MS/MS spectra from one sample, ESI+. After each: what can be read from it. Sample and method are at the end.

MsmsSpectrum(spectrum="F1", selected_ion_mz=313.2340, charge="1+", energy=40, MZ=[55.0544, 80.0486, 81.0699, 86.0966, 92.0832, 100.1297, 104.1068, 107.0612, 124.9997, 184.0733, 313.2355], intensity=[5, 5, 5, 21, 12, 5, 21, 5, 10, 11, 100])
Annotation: No annotation. It comes off at 13.1 min.

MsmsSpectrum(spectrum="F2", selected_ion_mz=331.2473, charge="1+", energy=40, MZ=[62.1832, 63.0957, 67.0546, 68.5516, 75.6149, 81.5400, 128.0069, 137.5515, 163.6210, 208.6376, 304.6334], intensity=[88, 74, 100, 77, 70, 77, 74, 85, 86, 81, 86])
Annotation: Ion formula probably C18H35O5+. Some main peaks are unassigned, so the spectrum may be mixed. It comes off at 13.1 min.

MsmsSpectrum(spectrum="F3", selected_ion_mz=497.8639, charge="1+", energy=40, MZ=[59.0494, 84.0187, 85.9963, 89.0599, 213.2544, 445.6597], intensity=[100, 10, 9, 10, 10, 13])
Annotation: Unassigned. It comes off at 13.1 min.

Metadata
Species: Canis lupus familiaris
MS platform: Thermo Q Exactive Orbitrap
Sample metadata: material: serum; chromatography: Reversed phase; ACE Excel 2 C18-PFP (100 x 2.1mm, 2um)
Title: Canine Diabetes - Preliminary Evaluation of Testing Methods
